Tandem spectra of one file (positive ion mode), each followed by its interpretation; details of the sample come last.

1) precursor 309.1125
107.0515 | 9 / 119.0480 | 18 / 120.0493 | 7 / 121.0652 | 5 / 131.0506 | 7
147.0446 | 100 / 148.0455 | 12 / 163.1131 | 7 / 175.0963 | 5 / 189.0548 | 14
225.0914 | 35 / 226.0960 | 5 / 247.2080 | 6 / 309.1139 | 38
Likely formula C19H16O4 ([M+H]+, ion C19H17O4+). A better scan would help confirm this. Retention time: 4.9 min.
Structure candidates for C19H16O4 [M+H]+, most likely first: 5-hydroxy-1,7-bis(4-hydroxyphenyl)hepta-1,4,6-trien-3-one, O=C(C=Cc1ccc(O)cc1)C=C(O)C=Cc1ccc(O)cc1 0.12; Bisdemethoxycurcumin, O=C(C=Cc1ccc(O)cc1)CC(=O)C=Cc1ccc(O)cc1 0.07; 5-hydroxy-1,7-bis(3-hydroxyphenyl)hepta-1,4,6-trien-3-one, O=C(C=Cc1cccc(O)c1)C=C(O)C=Cc1cccc(O)c1 0.04; not listed 0.77
Peak assignments: m/z 121.0652 C8H9O+; m/z 147.0446 C9H7O2+; m/z 189.0548 C11H9O3+; m/z 225.0914 C15H13O2+ loss of C4H4O2; m/z 309.1139 C19H17O4+ (precursor)

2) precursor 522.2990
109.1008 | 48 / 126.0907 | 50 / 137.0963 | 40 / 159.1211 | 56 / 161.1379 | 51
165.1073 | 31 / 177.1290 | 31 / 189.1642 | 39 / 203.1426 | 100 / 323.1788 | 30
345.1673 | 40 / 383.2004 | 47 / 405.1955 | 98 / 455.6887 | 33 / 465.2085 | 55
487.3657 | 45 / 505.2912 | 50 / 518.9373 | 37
Low-mass fragments fit 137.0963 C9H13O+, 109.1008 C8H13+. Retention time: 4.7 min.

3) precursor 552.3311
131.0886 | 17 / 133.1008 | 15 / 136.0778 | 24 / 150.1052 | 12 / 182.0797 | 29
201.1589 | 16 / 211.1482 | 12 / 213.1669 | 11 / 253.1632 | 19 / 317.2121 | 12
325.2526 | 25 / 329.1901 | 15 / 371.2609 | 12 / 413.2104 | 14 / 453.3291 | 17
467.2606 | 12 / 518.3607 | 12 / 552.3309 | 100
Tentative composition C33H46NO6+. A better scan would help confirm this. Retention time: 4.7 min.

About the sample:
Species: Homo sapiens
Acquired on: maXis impact HD
Material: stool (fecal swab)
Extract: 90% ethanol-water
Method: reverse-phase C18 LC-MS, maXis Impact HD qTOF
Data set: American Gut Phase 1 - Metabolomics
Tags: human, stool, fecal, metabolome
